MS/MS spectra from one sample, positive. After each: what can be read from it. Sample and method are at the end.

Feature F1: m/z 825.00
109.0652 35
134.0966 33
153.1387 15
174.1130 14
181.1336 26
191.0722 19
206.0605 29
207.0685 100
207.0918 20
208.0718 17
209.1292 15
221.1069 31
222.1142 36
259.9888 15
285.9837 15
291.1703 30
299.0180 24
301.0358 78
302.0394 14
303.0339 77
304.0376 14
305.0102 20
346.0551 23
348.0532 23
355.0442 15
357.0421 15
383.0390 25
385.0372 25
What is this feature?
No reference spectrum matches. No formula scored well. Low-mass fragments fit 174.1130 C8H16NO3+, 153.1387 C9H17N2+, 134.0966 C9H12N+, 109.0652 C7H9O+. Observed at 6.1 min.

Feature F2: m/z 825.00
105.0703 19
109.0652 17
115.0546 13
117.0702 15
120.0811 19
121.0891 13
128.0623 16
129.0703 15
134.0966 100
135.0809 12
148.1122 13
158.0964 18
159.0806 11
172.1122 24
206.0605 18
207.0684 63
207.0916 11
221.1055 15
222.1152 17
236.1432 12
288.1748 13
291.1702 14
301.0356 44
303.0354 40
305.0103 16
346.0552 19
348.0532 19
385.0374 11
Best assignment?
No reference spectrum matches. No formula scored well. Low-mass fragments fit 172.1122 C12H14N+, 158.0964 C11H12N+, 148.1122 C10H14N+, 135.0809 C9H11O+, 134.0966 C9H12N+, 129.0703 C10H9+, 120.0811 C8H10N+, 117.0702 C9H9+, 115.0546 C9H7+, 109.0652 C7H9O+, 105.0703 C8H9+. Observed at 6.1 min.

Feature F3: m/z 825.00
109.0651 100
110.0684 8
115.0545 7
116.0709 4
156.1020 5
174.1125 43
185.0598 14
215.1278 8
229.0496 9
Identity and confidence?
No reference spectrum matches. No formula scored well. Low-mass fragments fit 174.1125 C8H16NO3+, 156.1020 C8H14NO2+, 115.0545 C9H7+, 109.0651 C7H9O+. Observed at 5.9 min.

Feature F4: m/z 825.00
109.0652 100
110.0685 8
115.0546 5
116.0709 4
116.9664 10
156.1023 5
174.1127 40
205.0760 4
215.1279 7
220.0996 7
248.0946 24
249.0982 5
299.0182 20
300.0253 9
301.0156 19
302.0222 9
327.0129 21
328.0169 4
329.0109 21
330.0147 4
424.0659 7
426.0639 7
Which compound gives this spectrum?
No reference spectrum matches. No formula scored well. Low-mass fragments fit 174.1127 C8H16NO3+, 156.1023 C8H14NO2+, 115.0546 C9H7+, 109.0652 C7H9O+. Observed at 6.0 min.

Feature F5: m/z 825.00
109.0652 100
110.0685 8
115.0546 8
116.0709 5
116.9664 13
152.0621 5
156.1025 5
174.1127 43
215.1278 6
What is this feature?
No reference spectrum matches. No formula scored well. Low-mass fragments fit 174.1127 C8H16NO3+, 156.1025 C8H14NO2+, 115.0546 C9H7+, 109.0652 C7H9O+. Observed at 6.1 min.

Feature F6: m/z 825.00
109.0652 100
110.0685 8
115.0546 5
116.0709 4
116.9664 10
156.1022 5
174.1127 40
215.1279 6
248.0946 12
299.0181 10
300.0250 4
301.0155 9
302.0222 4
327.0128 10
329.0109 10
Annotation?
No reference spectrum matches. No formula scored well. Low-mass fragments fit 174.1127 C8H16NO3+, 156.1022 C8H14NO2+, 115.0546 C9H7+, 109.0652 C7H9O+. Observed at 6.0 min.

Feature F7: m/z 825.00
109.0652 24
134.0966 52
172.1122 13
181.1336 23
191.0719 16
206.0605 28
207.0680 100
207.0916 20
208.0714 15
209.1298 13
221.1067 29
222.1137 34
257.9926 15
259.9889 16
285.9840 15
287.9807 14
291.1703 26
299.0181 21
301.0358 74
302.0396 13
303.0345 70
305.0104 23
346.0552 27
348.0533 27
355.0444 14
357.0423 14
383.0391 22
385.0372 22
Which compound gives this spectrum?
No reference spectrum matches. No formula scored well. Low-mass fragments fit 172.1122 C12H14N+, 134.0966 C9H12N+, 109.0652 C7H9O+. Observed at 6.1 min.

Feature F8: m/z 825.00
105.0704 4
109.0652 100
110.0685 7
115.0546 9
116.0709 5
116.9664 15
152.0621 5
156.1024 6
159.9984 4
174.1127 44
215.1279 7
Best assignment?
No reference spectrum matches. No formula scored well. Low-mass fragments fit 174.1127 C8H16NO3+, 156.1024 C8H14NO2+, 115.0546 C9H7+, 109.0652 C7H9O+. Observed at 6.1 min.

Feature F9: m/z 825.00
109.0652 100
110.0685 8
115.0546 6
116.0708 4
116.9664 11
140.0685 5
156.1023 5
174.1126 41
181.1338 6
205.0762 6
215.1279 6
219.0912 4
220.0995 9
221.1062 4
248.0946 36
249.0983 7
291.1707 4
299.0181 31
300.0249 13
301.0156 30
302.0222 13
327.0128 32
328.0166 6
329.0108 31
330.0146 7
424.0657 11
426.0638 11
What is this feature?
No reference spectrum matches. No formula scored well. Low-mass fragments fit 174.1126 C8H16NO3+, 156.1023 C8H14NO2+, 115.0546 C9H7+, 109.0652 C7H9O+. Observed at 6.0 min.

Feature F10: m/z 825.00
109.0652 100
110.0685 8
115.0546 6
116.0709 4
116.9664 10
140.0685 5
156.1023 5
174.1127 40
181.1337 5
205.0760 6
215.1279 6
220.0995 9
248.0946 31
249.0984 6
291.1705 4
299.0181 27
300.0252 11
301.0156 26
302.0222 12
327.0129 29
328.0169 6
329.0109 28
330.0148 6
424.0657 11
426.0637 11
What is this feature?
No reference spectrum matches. No formula scored well. Low-mass fragments fit 174.1127 C8H16NO3+, 156.1023 C8H14NO2+, 115.0546 C9H7+, 109.0652 C7H9O+. Observed at 6.0 min.

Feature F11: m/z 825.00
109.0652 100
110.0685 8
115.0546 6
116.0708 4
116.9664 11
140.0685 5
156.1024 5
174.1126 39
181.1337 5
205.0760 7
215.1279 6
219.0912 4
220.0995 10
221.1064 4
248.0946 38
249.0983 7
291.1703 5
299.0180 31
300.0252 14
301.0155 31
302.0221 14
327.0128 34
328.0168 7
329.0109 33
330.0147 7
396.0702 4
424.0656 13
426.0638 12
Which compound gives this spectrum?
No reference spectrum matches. No formula scored well. Low-mass fragments fit 174.1126 C8H16NO3+, 115.0546 C9H7+, 109.0652 C7H9O+. Observed at 6.0 min.

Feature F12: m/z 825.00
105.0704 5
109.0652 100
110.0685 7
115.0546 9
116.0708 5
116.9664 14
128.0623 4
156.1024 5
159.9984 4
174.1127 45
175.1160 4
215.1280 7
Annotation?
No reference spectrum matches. No formula scored well. Low-mass fragments fit 174.1127 C8H16NO3+, 156.1024 C8H14NO2+, 115.0546 C9H7+, 109.0652 C7H9O+. Observed at 6.1 min.

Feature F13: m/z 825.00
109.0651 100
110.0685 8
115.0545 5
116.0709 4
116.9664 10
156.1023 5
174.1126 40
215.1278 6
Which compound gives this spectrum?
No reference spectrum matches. No formula scored well. Low-mass fragments fit 174.1126 C8H16NO3+, 156.1023 C8H14NO2+, 115.0545 C9H7+, 109.0651 C7H9O+. Observed at 6.0 min.

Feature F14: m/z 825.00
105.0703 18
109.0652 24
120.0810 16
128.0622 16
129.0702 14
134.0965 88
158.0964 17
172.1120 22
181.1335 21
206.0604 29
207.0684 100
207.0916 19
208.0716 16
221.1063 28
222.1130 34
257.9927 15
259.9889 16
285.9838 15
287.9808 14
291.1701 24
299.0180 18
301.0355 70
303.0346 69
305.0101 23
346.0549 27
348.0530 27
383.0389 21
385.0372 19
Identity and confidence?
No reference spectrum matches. No formula scored well. Low-mass fragments fit 172.1120 C12H14N+, 158.0964 C11H12N+, 134.0965 C9H12N+, 129.0702 C10H9+, 120.0810 C8H10N+, 109.0652 C7H9O+, 105.0703 C8H9+. Observed at 6.1 min.

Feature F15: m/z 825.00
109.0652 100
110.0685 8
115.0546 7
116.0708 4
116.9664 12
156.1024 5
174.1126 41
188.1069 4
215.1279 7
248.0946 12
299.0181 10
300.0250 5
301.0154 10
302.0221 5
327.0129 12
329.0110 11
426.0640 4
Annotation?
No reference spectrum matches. No formula scored well. Low-mass fragments fit 174.1126 C8H16NO3+, 115.0546 C9H7+, 109.0652 C7H9O+. Observed at 6.1 min.

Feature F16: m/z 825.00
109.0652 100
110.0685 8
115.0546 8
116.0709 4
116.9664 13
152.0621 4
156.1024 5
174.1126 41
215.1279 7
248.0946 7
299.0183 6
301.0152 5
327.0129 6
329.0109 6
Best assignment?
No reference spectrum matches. No formula scored well. Low-mass fragments fit 174.1126 C8H16NO3+, 156.1024 C8H14NO2+, 115.0546 C9H7+, 109.0652 C7H9O+. Observed at 6.1 min.

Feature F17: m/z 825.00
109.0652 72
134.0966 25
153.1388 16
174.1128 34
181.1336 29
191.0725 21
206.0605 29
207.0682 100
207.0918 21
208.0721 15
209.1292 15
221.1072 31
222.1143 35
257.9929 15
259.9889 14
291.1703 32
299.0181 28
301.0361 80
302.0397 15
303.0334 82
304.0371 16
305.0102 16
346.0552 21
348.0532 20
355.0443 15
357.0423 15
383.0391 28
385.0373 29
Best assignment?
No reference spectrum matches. No formula scored well. Low-mass fragments fit 174.1128 C8H16NO3+, 153.1388 C9H17N2+, 134.0966 C9H12N+, 109.0652 C7H9O+. Observed at 6.1 min.

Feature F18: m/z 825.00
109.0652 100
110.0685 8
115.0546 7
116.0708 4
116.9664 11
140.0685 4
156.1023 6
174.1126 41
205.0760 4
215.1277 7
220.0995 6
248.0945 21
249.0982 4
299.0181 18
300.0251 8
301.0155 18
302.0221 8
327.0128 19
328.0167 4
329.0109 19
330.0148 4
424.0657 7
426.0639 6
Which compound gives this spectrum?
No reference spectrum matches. No formula scored well. Low-mass fragments fit 174.1126 C8H16NO3+, 156.1023 C8H14NO2+, 115.0546 C9H7+, 109.0652 C7H9O+. Observed at 6.0 min.

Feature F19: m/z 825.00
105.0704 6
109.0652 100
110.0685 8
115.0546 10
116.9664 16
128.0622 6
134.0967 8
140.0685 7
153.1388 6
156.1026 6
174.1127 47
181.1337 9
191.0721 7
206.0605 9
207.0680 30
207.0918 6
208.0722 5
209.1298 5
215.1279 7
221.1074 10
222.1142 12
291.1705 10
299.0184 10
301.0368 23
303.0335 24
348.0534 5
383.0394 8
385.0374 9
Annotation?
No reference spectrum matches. No formula scored well. Low-mass fragments fit 174.1127 C8H16NO3+, 156.1026 C8H14NO2+, 153.1388 C9H17N2+, 134.0967 C9H12N+, 115.0546 C9H7+, 109.0652 C7H9O+, 105.0704 C8H9+. Observed at 6.1 min.

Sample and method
Acquired on: Q Exactive HF
Preparation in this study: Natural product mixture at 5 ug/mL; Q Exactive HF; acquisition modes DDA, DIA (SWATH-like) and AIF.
Study design: A mixture of natural product standards was analysed with three acquisition modes: data-dependent MS/MS, data-independent (SWATH) and all-ion fragmentation. The design compares acquisition methods with triplicate injections.
Run type: standard
Method: all-ion fragmentation (AIF), Q Exactive HF
Material: mixture of natural product standards
Dose: 5 ug/mL
Data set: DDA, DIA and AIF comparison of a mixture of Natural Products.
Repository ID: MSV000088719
